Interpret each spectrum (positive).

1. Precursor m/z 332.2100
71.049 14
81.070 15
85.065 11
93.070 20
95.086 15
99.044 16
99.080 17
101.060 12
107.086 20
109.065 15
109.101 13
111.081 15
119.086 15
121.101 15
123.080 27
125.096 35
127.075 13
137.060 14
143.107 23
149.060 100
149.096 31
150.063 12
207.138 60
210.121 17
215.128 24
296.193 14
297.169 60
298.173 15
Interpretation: Small ions: 121.101 C9H13+, 119.086 C9H11+, 109.101 C8H13+, 107.086 C8H11+, 95.086 C7H11+, 93.070 C7H9+, 81.070 C6H9+, 71.049 C4H7O+. RT 2.7 min.

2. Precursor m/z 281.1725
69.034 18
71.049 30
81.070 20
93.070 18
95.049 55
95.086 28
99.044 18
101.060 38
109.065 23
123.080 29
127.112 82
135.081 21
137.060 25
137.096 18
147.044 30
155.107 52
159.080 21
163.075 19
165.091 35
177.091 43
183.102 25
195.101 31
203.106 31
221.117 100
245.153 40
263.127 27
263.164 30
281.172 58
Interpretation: Tentative composition C14H26NaO4+. The call may need more than this one scan. Confidence 0.64. RT 2.7 min.
Assigned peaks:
- 281.172 = C14H26NaO4+ (precursor)
- 183.102 = C10H15O3+
- 155.107 = C9H15O2+
- 137.096 = C9H13O+
- 137.060 = C8H9O2+
- 135.081 = C9H11O+
- 127.112 = C8H15O+
- 123.080 = C8H11O+
- 109.065 = C7H9O+
- 101.060 = C5H9O2+
- 99.044 = C5H7O2+
- 95.086 = C7H11+
- 95.049 = C6H7O+
- 93.070 = C7H9+
- 81.070 = C6H9+
- 71.049 = C4H7O+
- 69.034 = C4H5O+

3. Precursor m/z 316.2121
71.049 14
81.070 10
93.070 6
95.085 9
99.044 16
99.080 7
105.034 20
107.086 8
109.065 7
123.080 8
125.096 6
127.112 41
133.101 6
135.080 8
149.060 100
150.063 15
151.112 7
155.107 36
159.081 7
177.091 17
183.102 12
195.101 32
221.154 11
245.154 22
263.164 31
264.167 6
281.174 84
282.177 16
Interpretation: Likely formula C16H26O5 ([M+NH4]+, ion C16H30NO5+). Confidence 0.77. RT 2.8 min.
Assigned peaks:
- 281.174 = C16H25O4+
- 263.164 = C16H23O3+
- 245.154 = C16H21O2+
- 221.154 = C14H21O2+
- 183.102 = C10H15O3+
- 159.081 = C11H11O+
- 155.107 = C9H15O2+
- 151.112 = C10H15O+
- 149.060 = C9H9O2+
- 135.080 = C9H11O+
- 133.101 = C10H13+
- 127.112 = C8H15O+
- 125.096 = C8H13O+
- 123.080 = C8H11O+
- 109.065 = C7H9O+
- 107.086 = C8H11+
- 105.034 = C7H5O+
- 99.080 = C6H11O+
- 99.044 = C5H7O2+
- 95.085 = C7H11+
- 93.070 = C7H9+
- 81.070 = C6H9+
- 71.049 = C4H7O+

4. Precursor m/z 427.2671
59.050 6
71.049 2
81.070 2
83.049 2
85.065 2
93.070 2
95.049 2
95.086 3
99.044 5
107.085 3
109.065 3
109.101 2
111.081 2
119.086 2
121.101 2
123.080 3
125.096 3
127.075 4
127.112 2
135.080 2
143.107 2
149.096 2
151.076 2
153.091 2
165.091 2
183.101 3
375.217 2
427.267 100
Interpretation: Tentative composition C21H40NaO7+. This ion alone may not settle the call. Confidence 0.73. RT 2.8 min.
Assigned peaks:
- 427.267 = C21H40NaO7+ (precursor)
- 183.101 = C10H15O3+
- 165.091 = C10H13O2+
- 153.091 = C9H13O2+
- 151.076 = C9H11O2+
- 149.096 = C10H13O+
- 143.107 = C8H15O2+
- 135.080 = C9H11O+
- 127.112 = C8H15O+
- 127.075 = C7H11O2+
- 125.096 = C8H13O+
- 123.080 = C8H11O+
- 121.101 = C9H13+
- 119.086 = C9H11+
- 111.081 = C7H11O+
- 109.101 = C8H13+
- 109.065 = C7H9O+
- 107.085 = C8H11+
- 99.044 = C5H7O2+
- 95.086 = C7H11+
- 95.049 = C6H7O+
- 93.070 = C7H9+
- 85.065 = C5H9O+
- 83.049 = C5H7O+
- 81.070 = C6H9+
- 71.049 = C4H7O+
- 59.050 = C3H7O+

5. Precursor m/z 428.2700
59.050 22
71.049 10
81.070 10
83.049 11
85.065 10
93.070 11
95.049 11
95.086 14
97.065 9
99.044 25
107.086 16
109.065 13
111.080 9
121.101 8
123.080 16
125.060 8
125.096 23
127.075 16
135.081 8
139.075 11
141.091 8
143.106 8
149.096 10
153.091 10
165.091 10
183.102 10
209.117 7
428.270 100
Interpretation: Small ions: 135.081 C9H11O+, 121.101 C9H13+, 107.086 C8H11+, 95.086 C7H11+, 93.070 C7H9+, 81.070 C6H9+, 71.049 C4H7O+, 59.050 C3H7O+. RT 2.8 min.

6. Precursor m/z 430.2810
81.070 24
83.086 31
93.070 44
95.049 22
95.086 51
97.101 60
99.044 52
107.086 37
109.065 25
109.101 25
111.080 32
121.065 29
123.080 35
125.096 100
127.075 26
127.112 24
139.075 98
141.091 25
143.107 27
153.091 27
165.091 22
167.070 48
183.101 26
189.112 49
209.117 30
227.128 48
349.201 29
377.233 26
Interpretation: Likely formula C22H36O7 ([M+NH4]+, ion C22H40NO7+). Confidence 0.89. RT 2.7 min.
Assigned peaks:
- 377.233 = C22H33O5+
- 349.201 = C20H29O5+
- 227.128 = C12H19O4+
- 209.117 = C12H17O3+
- 189.112 = C9H17O4+
- 183.101 = C10H15O3+
- 167.070 = C9H11O3+
- 165.091 = C10H13O2+
- 153.091 = C9H13O2+
- 143.107 = C8H15O2+
- 141.091 = C8H13O2+
- 139.075 = C8H11O2+
- 127.112 = C8H15O+
- 127.075 = C7H11O2+
- 125.096 = C8H13O+
- 123.080 = C8H11O+
- 121.065 = C8H9O+
- 111.080 = C7H11O+
- 109.101 = C8H13+
- 109.065 = C7H9O+
- 107.086 = C8H11+
- 99.044 = C5H7O2+
- 97.101 = C7H13+
- 95.086 = C7H11+
- 95.049 = C6H7O+
- 93.070 = C7H9+
- 83.086 = C6H11+
- 81.070 = C6H9+

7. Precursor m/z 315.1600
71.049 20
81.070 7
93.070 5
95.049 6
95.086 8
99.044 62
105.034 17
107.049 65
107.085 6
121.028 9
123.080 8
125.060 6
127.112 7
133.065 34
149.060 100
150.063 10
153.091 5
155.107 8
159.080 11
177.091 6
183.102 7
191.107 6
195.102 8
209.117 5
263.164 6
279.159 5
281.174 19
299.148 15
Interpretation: [M+H]+ of C19H22O4; probably Platyphyllonol, O=C(CCc1ccc(O)cc1)CC(O)CCc1ccc(O)cc1 or a near isomer. Confidence 0.78. RT 2.7 min.
Assigned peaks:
- 209.117 = C12H17O3+
- 195.102 = C11H15O3+
- 191.107 = C12H15O2+
- 183.102 = C10H15O3+
- 177.091 = C11H13O2+
- 159.080 = C11H11O+
- 155.107 = C9H15O2+
- 153.091 = C9H13O2+
- 149.060 = C9H9O2+
- 133.065 = C9H9O+
- 127.112 = C8H15O+
- 125.060 = C7H9O2+
- 123.080 = C8H11O+
- 121.028 = C7H5O2+
- 107.085 = C8H11+
- 107.049 = C7H7O+
- 105.034 = C7H5O+
- 99.044 = C5H7O2+
- 95.086 = C7H11+
- 95.049 = C6H7O+
- 93.070 = C7H9+
- 81.070 = C6H9+
- 71.049 = C4H7O+
Ranked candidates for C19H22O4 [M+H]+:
- Platyphyllonol, O=C(CCc1ccc(O)cc1)CC(O)CCc1ccc(O)cc1, p=37%
- not listed, p=63%

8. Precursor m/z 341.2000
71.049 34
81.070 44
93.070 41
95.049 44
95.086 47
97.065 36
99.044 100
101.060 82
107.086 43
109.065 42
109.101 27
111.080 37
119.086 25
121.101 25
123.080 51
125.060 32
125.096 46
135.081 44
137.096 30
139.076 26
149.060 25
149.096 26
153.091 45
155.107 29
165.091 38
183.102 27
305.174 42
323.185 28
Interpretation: Small ions: 121.101 C9H13+, 119.086 C9H11+, 109.101 C8H13+, 107.086 C8H11+, 95.086 C7H11+, 93.070 C7H9+, 81.070 C6H9+, 71.049 C4H7O+. RT 2.7 min.

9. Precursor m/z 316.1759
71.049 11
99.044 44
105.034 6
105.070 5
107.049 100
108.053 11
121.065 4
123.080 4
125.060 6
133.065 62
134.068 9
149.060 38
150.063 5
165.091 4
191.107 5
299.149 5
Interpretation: Tentative composition C15H26NO6+. Confidence 0.59. RT 2.7 min.
Assigned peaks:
- 299.149 = C15H23O6+
- 191.107 = C12H15O2+
- 165.091 = C10H13O2+
- 149.060 = C9H9O2+
- 133.065 = C9H9O+
- 125.060 = C7H9O2+
- 123.080 = C8H11O+
- 121.065 = C8H9O+
- 107.049 = C7H7O+
- 105.070 = C8H9+
- 105.034 = C7H5O+
- 99.044 = C5H7O2+
- 71.049 = C4H7O+

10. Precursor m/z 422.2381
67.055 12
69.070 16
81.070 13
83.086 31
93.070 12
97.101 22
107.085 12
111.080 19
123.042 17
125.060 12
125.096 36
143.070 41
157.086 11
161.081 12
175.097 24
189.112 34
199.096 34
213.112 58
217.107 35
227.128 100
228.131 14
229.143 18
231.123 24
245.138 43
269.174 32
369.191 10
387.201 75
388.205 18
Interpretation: Tentative composition C19H36NO9+. RT 2.8 min.
Assigned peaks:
- 387.201 = C19H31O8+
- 369.191 = C19H29O7+
- 269.174 = C15H25O4+
- 245.138 = C12H21O5+
- 231.123 = C11H19O5+
- 229.143 = C12H21O4+
- 227.128 = C12H19O4+
- 217.107 = C10H17O5+
- 213.112 = C11H17O4+
- 199.096 = C10H15O4+
- 189.112 = C9H17O4+
- 175.097 = C8H15O4+
- 161.081 = C7H13O4+
- 157.086 = C8H13O3+
- 143.070 = C7H11O3+
- 125.096 = C8H13O+
- 125.060 = C7H9O2+
- 111.080 = C7H11O+
- 107.085 = C8H11+
- 97.101 = C7H13+
- 93.070 = C7H9+
- 83.086 = C6H11+
- 81.070 = C6H9+
- 69.070 = C5H9+
- 67.055 = C5H7+

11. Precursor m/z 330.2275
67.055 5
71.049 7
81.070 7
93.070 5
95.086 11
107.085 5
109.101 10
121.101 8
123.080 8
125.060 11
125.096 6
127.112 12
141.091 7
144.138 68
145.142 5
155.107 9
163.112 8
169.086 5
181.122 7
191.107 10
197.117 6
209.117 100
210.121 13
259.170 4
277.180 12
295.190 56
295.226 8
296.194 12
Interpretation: Composition C17H32NO5+; not identified further. Confidence 1.00. RT 2.7 min.
Assigned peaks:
- 295.190 = C17H27O4+
- 277.180 = C17H25O3+
- 259.170 = C17H23O2+
- 197.117 = C11H17O3+
- 181.122 = C11H17O2+
- 169.086 = C9H13O3+
- 163.112 = C11H15O+
- 155.107 = C9H15O2+
- 141.091 = C8H13O2+
- 127.112 = C8H15O+
- 125.096 = C8H13O+
- 125.060 = C7H9O2+
- 123.080 = C8H11O+
- 121.101 = C9H13+
- 109.101 = C8H13+
- 107.085 = C8H11+
- 95.086 = C7H11+
- 93.070 = C7H9+
- 81.070 = C6H9+
- 71.049 = C4H7O+
- 67.055 = C5H7+

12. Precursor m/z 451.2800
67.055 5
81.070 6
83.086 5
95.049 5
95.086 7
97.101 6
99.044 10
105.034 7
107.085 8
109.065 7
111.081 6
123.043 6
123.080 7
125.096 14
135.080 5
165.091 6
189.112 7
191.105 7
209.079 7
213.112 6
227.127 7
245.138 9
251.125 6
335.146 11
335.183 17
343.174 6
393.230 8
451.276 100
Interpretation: Small ions: 107.085 C8H11+, 97.101 C7H13+, 95.086 C7H11+, 83.086 C6H11+, 81.070 C6H9+, 67.055 C5H7+. RT 2.7 min.

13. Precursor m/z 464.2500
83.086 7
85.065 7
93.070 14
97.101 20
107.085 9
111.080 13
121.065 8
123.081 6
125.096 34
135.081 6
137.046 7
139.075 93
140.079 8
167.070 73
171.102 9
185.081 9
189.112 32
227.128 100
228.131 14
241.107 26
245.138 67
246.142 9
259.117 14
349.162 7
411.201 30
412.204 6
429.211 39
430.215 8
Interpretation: Tentative composition C21H38NO10+. RT 2.7 min.
Assigned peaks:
- 429.211 = C21H33O9+
- 411.201 = C21H31O8+
- 259.117 = C12H19O6+
- 245.138 = C12H21O5+
- 241.107 = C12H17O5+
- 227.128 = C12H19O4+
- 189.112 = C9H17O4+
- 185.081 = C9H13O4+
- 171.102 = C9H15O3+
- 167.070 = C9H11O3+
- 139.075 = C8H11O2+
- 135.081 = C9H11O+
- 125.096 = C8H13O+
- 123.081 = C8H11O+
- 121.065 = C8H9O+
- 111.080 = C7H11O+
- 107.085 = C8H11+
- 97.101 = C7H13+
- 93.070 = C7H9+
- 85.065 = C5H9O+
- 83.086 = C6H11+

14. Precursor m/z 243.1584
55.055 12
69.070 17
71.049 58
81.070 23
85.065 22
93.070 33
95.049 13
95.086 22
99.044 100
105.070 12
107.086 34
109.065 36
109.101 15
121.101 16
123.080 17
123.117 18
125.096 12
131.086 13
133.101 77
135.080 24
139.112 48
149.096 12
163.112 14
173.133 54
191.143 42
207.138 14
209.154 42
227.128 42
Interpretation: Likely formula C13H22O4 ([M+H]+, ion C13H23O4+). Confidence 0.89. RT 2.7 min.
Assigned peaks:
- 227.128 = C12H19O4+
- 207.138 = C13H19O2+
- 163.112 = C11H15O+
- 149.096 = C10H13O+
- 139.112 = C9H15O+
- 133.101 = C10H13+
- 131.086 = C10H11+
- 125.096 = C8H13O+
- 123.117 = C9H15+
- 123.080 = C8H11O+
- 121.101 = C9H13+
- 109.101 = C8H13+
- 109.065 = C7H9O+
- 107.086 = C8H11+
- 105.070 = C8H9+
- 99.044 = C5H7O2+
- 95.086 = C7H11+
- 95.049 = C6H7O+
- 93.070 = C7H9+
- 85.065 = C5H9O+
- 81.070 = C6H9+
- 71.049 = C4H7O+
- 69.070 = C5H9+
- 55.055 = C4H7+

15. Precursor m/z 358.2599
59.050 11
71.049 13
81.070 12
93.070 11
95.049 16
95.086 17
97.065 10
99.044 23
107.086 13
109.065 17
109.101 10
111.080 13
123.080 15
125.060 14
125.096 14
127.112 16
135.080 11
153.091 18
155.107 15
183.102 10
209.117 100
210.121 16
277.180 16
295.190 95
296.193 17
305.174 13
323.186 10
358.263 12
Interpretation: Likely formula C19H32O5 ([M+NH4]+, ion C19H36NO5+). This scan alone may not settle the call. Confidence 0.81. RT 2.7 min.
Assigned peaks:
- 358.263 = C19H36NO5+ (precursor)
- 295.190 = C17H27O4+
- 277.180 = C17H25O3+
- 183.102 = C10H15O3+
- 155.107 = C9H15O2+
- 153.091 = C9H13O2+
- 135.080 = C9H11O+
- 127.112 = C8H15O+
- 125.096 = C8H13O+
- 125.060 = C7H9O2+
- 123.080 = C8H11O+
- 111.080 = C7H11O+
- 109.101 = C8H13+
- 109.065 = C7H9O+
- 107.086 = C8H11+
- 99.044 = C5H7O2+
- 97.065 = C6H9O+
- 95.086 = C7H11+
- 95.049 = C6H7O+
- 93.070 = C7H9+
- 81.070 = C6H9+
- 71.049 = C4H7O+
- 59.050 = C3H7O+

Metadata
Species: Homo sapiens
Acquired on: Q Exactive
Time: day 5
Method: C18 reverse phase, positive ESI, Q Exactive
Extract: ethanol-water (9:1)
Material: oral cavity swab
Keywords: SEED, untargeted metabolomics, fecal
